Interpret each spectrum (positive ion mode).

{"id": "F1", "pepmass": 627.5314, "z": "1+", "peaks": {"91.054": [27, "C7H7+"],"93.070": [15, "C7H9+"],"95.085": [43, "C7H11+"],"97.065": [5, "C6H9O+"],"97.101": [15, "C7H13+"],"105.070": [20, "C8H9+"],"107.085": [11, "C8H11+"],"109.101": [22, "C8H13+"],"111.117": [7, "C8H15+"],"117.069": [10, "C9H9+"],"119.085": [29, "C9H11+"],"121.101": [12, "C9H13+"],"123.116": [13, "C9H15+"],"129.069": 3,"131.085": [10, "C10H11+"],"133.101": [21, "C10H13+"],"135.116": [4, "C10H15+"],"137.132": [6, "C10H17+"],"143.085": 3,"145.101": [7, "C11H13+"],"147.116": [9, "C11H15+"],"149.132": 3,"157.101": [6, "C12H13+"],"159.117": 4,"161.132": [6, "C12H17+"],"171.116": [5, "C13H15+"],"175.148": [4, "C13H19+"],"185.132": [5, "C14H17+"],"203.179": [23, "C15H23+"],"267.267": [6, "C18H35O+"],"269.226": [5, "C20H29+"],"285.278": 4,"341.304": [100, "C21H41O3+"],"395.315": [11, "C24H43O4+"],"627.532": [34, "C41H71O4+ precursor"]}}
ID: Tentative composition C41H71O4+. Elutes at 50.6 min.

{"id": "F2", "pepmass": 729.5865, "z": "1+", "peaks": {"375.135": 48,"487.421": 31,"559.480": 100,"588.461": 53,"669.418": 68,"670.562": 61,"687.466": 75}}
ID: Tentative composition C41H82N2O6P+. A better scan would help confirm this. Elutes at 50.6 min.

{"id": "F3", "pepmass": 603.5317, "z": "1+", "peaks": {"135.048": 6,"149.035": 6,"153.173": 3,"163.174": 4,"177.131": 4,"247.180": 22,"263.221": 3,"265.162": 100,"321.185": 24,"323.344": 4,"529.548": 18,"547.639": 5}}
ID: The ion is C39H71O4+. A better scan would help confirm this. Elutes at 50.2 min.

{"id": "F4", "pepmass": 887.5583, "z": "1+", "peaks": {"275.204": 9,"343.316": 18,"398.994": 12,"428.509": 12,"603.281": 7,"621.413": [26, "C32H62O9P+"],"625.721": 16,"627.490": [100, "C40H68O3P+"],"652.857": 35,"702.609": 29,"704.577": 5,"789.524": [70, "C42H78O11P+ (loss of C5H6O2)"],"801.335": 9,"804.773": 5}}
ID: A weak lead: PI 38:4, C47H83O13P, [M+H]+. A better scan would help confirm this. Confidence 0.65. Elutes at 50.7 min.

{"id": "F5", "pepmass": 282.2779, "z": "1+", "peaks": {"95.085": [11, "C7H11+ (loss of C11H25NO)"],"97.065": [5, "C6H9O+ (loss of C12H27N)"],"97.101": [17, "C7H13+ (loss of C11H23NO)"],"100.076": [8, "C5H10NO+ (loss of C13H26)"],"107.085": [4, "C8H11+ (loss of C10H25NO)"],"109.101": [9, "C8H13+ (loss of C10H23NO)"],"111.080": [6, "C7H11O+ (loss of C11H25N)"],"111.117": [11, "C8H15+ (loss of C10H21NO)"],"114.091": [12, "C6H12NO+ (loss of C12H24)"],"121.101": [10, "C9H13+ (loss of C9H23NO)"],"123.117": [6, "C9H15+ (loss of C9H21NO)"],"125.096": [5, "C8H13O+ (loss of C10H23N)"],"125.132": [4, "C9H17+ (loss of C9H19NO)"],"128.107": [11, "C7H14NO+ (loss of C11H22)"],"135.117": [14, "C10H15+ (loss of C8H21NO)"],"137.132": [4, "C10H17+ (loss of C8H19NO)"],"139.111": [5, "C9H15O+ (loss of C9H21N)"],"142.122": [7, "C8H16NO+ (loss of C10H20)"],"149.132": [13, "C11H17+ (loss of C7H19NO)"],"151.148": [3, "C11H19+ (loss of C7H17NO)"],"153.127": [4, "C10H17O+ (loss of C8H19N)"],"156.138": [6, "C9H18NO+ (loss of C9H18)"],"163.148": 9,"165.163": [3, "C12H21+ (loss of C6H15NO)"],"167.143": [3, "C11H19O+ (loss of C7H17N)"],"170.154": [4, "C10H20NO+ (loss of C8H16)"],"177.164": 6,"181.158": [2, "C12H21O+ (loss of C6H15N)"],"184.169": [4, "C11H22NO+ (loss of C7H14)"],"191.179": 5,"198.185": [4, "C12H24NO+ (loss of C6H12)"],"212.201": [3, "C13H26NO+ (loss of C5H10)"],"226.216": [3, "C14H28NO+ (loss of C4H8)"],"247.242": [38, "C18H31+ (loss of H2O + NH3)"],"265.252": [34, "C18H33O+ (loss of NH3)"],"282.279": [100, "C18H36NO+ precursor"]}}
ID: A weak lead: FA 18:1 amide, C18H35NO, [M+H]+. Confidence 0.53. Elutes at 49.9 min.

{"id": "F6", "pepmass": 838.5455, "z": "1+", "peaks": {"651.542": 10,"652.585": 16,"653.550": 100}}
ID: Tentative composition C46H79NO10P+. The selected precursor is its M+2 isotope peak. Confidence 0.59. Elutes at 50.0 min.

{"id": "F7", "pepmass": 282.2774, "z": "1+", "peaks": {"93.070": [2, "C7H9+ (loss of C11H27NO)"],"95.085": [11, "C7H11+ (loss of C11H25NO)"],"97.065": [5, "C6H9O+ (loss of C12H27N)"],"97.101": [15, "C7H13+ (loss of C11H23NO)"],"100.076": [7, "C5H10NO+ (loss of C13H26)"],"107.085": [4, "C8H11+ (loss of C10H25NO)"],"109.101": [9, "C8H13+ (loss of C10H23NO)"],"111.080": [6, "C7H11O+ (loss of C11H25N)"],"111.117": [11, "C8H15+ (loss of C10H21NO)"],"114.091": [12, "C6H12NO+ (loss of C12H24)"],"121.101": [9, "C9H13+ (loss of C9H23NO)"],"123.117": [6, "C9H15+ (loss of C9H21NO)"],"125.096": [6, "C8H13O+ (loss of C10H23N)"],"125.132": [4, "C9H17+ (loss of C9H19NO)"],"128.107": [10, "C7H14NO+ (loss of C11H22)"],"135.117": [13, "C10H15+ (loss of C8H21NO)"],"137.132": [4, "C10H17+ (loss of C8H19NO)"],"139.111": [5, "C9H15O+ (loss of C9H21N)"],"142.122": [7, "C8H16NO+ (loss of C10H20)"],"149.132": [12, "C11H17+ (loss of C7H19NO)"],"151.148": [4, "C11H19+ (loss of C7H17NO)"],"153.127": [4, "C10H17O+ (loss of C8H19N)"],"156.138": [6, "C9H18NO+ (loss of C9H18)"],"163.148": 8,"165.163": [3, "C12H21+ (loss of C6H15NO)"],"167.143": [3, "C11H19O+ (loss of C7H17N)"],"170.153": [4, "C10H20NO+ (loss of C8H16)"],"177.163": 5,"184.169": [4, "C11H22NO+ (loss of C7H14)"],"191.179": 4,"198.185": [3, "C12H24NO+ (loss of C6H12)"],"212.200": [4, "C13H26NO+ (loss of C5H10)"],"226.216": [3, "C14H28NO+ (loss of C4H8)"],"247.241": [39, "C18H31+ (loss of H2O + NH3)"],"265.252": [31, "C18H33O+ (loss of NH3)"],"282.279": [100, "C18H36NO+ precursor"]}}
ID: A weak lead: FA 18:1 amide, C18H35NO, [M+H]+. Confidence 0.50. Elutes at 51.0 min.

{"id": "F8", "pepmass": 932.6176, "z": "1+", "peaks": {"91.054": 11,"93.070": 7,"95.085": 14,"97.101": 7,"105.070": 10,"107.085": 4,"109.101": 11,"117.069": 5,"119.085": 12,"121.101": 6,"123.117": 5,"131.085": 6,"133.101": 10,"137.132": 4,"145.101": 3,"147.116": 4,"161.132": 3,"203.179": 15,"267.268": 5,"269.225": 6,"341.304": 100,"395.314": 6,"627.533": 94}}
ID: Low-mass fragments fit 133.101 C10H13+, 131.085 C10H11+, 121.101 C9H13+, 119.085 C9H11+, 109.101 C8H13+, 105.070 C8H9+, 97.101 C7H13+, 95.085 C7H11+, 93.070 C7H9+, 91.054 C7H7+. Formula: undetermined. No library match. Elutes at 49.7 min.

{"id": "F9", "pepmass": 280.2621, "peaks": {"95.085": [17, "C7H11+ (loss of C11H23NO)"],"97.101": [8, "C7H13+ (loss of C11H21NO)"],"100.076": [5, "C5H10NO+ (loss of C13H24)"],"107.085": [4, "C8H11+ (loss of C10H23NO)"],"109.101": [17, "C8H13+ (loss of C10H21NO)"],"111.117": 3,"114.091": [9, "C6H12NO+ (loss of C12H22)"],"119.085": [4, "C9H11+ (loss of C9H23NO)"],"121.101": [8, "C9H13+ (loss of C9H21NO)"],"123.117": [12, "C9H15+ (loss of C9H19NO)"],"125.096": 3,"128.107": [10, "C7H14NO+ (loss of C11H20)"],"133.101": [7, "C10H13+ (loss of C8H21NO)"],"135.117": [9, "C10H15+ (loss of C8H19NO)"],"137.132": [8, "C10H17+ (loss of C8H17NO)"],"139.111": 3,"142.122": [6, "C8H16NO+ (loss of C10H18)"],"147.116": [8, "C11H15+ (loss of C7H19NO)"],"149.132": [9, "C11H17+ (loss of C7H17NO)"],"151.111": 3,"151.148": [7, "C11H19+ (loss of C7H15NO)"],"156.138": [6, "C9H18NO+ (loss of C9H16)"],"161.132": 9,"163.148": [7, "C12H19+ (loss of C6H15NO)"],"165.163": [10, "C12H21+ (loss of C6H13NO)"],"167.143": 3,"170.154": [5, "C10H20NO+ (loss of C8H14)"],"175.148": 7,"179.179": [8, "C13H23+ (loss of C5H11NO)"],"184.169": [5, "C11H22NO+ (loss of C7H12)"],"189.163": 5,"198.185": [5, "C12H24NO+ (loss of C6H10)"],"221.226": [4, "C16H29+ (loss of C2H5NO)"],"245.226": [64, "C18H29+ (loss of H2O + NH3)"],"263.236": [90, "C18H31O+ (loss of NH3)"],"280.263": [100, "C18H34NO+ precursor"]}}
ID: A weak lead: FA 18:2 amide, C18H33NO, [M+H]+. Confidence 0.69. Elutes at 50.6 min.

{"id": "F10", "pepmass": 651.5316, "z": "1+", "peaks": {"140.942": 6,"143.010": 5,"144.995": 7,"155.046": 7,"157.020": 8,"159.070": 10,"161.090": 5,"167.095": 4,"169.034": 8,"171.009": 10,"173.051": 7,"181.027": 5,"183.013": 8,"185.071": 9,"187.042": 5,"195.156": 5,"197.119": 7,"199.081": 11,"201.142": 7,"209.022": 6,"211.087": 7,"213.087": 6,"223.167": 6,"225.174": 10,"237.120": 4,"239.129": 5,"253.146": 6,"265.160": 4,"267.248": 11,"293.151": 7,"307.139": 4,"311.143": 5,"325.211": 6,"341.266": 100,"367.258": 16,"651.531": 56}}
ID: The ion is C43H71O4+. A better scan would help confirm this. Elutes at 49.9 min.

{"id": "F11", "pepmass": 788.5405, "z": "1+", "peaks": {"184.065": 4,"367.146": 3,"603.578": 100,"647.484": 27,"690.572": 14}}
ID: The ion is C42H79NO10P+. A better scan would help confirm this. Elutes at 50.5 min.

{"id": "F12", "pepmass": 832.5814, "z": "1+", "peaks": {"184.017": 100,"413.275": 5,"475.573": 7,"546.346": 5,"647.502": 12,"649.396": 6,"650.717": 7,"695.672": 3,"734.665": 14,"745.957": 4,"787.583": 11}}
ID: The ion is C48H83NO8P+. A better scan would help confirm this. Elutes at 50.3 min.

{"id": "F13", "pepmass": 809.5765, "z": "1+", "peaks": {"125.000": 4,"184.073": [100, "C5H15NO4P+"],"185.077": 32,"186.077": 22}}
ID: Probably PE 40:6, C45H78NO8P, as [M+NH4]+. A better scan would help confirm this. Confidence 0.70. Elutes at 50.4 min.

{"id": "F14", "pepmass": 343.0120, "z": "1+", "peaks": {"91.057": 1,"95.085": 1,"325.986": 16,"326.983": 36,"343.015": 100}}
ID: Mass differences fit NH3 to 325.986. Formula candidates: C9H12N4NaO5S2+ (score 0.09, explains 76%). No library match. Elutes at 49.8 min.

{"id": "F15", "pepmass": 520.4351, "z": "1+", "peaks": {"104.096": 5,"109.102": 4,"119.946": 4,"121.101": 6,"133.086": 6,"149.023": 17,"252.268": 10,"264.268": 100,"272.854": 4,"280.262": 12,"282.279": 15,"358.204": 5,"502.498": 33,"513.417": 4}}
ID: Low-mass fragments fit 133.086 C6H13O3+, 121.101 C9H13+. Formula: undetermined. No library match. Elutes at 50.2 min.

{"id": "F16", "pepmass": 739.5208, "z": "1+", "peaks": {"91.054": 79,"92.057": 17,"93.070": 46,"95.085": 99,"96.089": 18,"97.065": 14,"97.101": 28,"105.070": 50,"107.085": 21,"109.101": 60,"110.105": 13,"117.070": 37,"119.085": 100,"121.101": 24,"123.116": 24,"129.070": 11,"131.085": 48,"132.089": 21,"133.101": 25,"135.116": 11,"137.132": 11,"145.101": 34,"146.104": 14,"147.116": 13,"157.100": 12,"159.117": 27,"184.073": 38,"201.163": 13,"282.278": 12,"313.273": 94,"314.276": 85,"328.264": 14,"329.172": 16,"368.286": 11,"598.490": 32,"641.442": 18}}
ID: Low-mass fragments fit 159.117 C12H15+, 157.100 C12H13+, 147.116 C11H15+, 145.101 C11H13+, 137.132 C10H17+, 135.116 C10H15+, 133.101 C10H13+, 131.085 C10H11+, 129.070 C10H9+, 123.116 C9H15+, 121.101 C9H13+, 119.085 C9H11+, 117.070 C9H9+, 109.101 C8H13+, 107.085 C8H11+, 105.070 C8H9+, 97.101 C7H13+, 97.065 C6H9O+, 95.085 C7H11+, 93.070 C7H9+, 91.054 C7H7+. Often a marker: 91.054 (benzyl or tropylium); isomers are possible. Formula: undetermined. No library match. Elutes at 50.3 min.

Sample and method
Organism or sample type: Mus musculus
Acquired on: LTQ Orbitrap Velos
Study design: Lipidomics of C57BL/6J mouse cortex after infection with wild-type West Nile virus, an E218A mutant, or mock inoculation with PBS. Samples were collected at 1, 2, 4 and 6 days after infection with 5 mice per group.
Material: brain cortex
Time: 4 days
Strain: C57BL/6J
Method: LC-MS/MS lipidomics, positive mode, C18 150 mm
Treatment: wild-type West Nile virus
Extract: MPLEx chloroform/methanol, lipid phase
Title: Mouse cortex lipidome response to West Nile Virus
Keywords: omics, lipidomics, WNV
